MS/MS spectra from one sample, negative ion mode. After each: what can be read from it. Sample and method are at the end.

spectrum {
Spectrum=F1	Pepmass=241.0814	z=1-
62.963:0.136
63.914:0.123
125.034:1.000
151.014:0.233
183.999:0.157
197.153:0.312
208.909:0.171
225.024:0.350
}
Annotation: Best ion formula, uncertain: C10H13N2O5-. This scan alone may not settle the call. The spectrum may be mixed. Retention 207 s. CE 35.

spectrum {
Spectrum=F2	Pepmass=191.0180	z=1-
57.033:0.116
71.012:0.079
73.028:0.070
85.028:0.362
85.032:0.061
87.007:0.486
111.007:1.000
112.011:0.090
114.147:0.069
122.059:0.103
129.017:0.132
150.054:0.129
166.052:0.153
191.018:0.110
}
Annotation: Best ion formula, uncertain: C6H7O7-. This scan alone may not settle the call. Much of the strong signal is not assigned to this ion. Retention 210 s. CE 35.

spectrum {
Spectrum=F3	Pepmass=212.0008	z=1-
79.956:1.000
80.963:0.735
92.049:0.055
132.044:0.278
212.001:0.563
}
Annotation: Ion formula C8H6NO4S-; adduct and structure open. This scan alone may not settle the call. Much of the strong signal is not assigned to this ion. Retention 210 s. CE 35.

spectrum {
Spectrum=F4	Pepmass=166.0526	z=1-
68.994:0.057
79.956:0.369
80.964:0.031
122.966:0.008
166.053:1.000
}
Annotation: Reads as inorganic or metal-containing ion. This scan alone may not settle the call. (p = 0.78). Retention 213 s. CE 35.

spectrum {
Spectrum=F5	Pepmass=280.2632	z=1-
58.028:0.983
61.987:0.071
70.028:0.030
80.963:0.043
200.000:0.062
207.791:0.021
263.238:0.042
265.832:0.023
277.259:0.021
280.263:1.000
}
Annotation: Ion formula C18H34NO-; adduct and structure open. Retention 213 s. CE 35.

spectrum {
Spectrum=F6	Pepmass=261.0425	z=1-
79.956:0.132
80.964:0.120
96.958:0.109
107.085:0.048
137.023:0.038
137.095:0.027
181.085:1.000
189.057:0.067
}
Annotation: Best ion formula, uncertain: C10H13O6S-. Retention 216 s. CE 35.

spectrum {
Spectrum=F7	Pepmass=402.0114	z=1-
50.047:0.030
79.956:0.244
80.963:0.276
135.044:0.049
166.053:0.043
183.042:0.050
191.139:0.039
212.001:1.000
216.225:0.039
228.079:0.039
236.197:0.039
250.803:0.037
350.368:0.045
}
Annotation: Candidate ion formulas, none certain: C14H17BrN3O4S-, score 0.13. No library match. Retention 219 s. CE 35.

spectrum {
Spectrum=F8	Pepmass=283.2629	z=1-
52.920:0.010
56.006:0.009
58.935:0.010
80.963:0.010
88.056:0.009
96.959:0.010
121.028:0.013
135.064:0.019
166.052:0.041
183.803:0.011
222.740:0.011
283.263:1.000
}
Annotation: Best ion formula, uncertain: C18H35O2-. Retention 219 s. CE 35.

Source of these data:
Source: Mus musculus
Instrument: Thermo Q Exactive Orbitrap
Study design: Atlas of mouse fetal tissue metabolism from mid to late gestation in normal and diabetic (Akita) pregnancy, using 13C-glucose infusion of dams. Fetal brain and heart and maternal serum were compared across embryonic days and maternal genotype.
Sample: material: maternal serum; genotype: wild type dam; time: embryonic day 10; treatment: 13C-glucose infusion of dam for 3 hours; health: normal pregnancy (euglycemic)
Data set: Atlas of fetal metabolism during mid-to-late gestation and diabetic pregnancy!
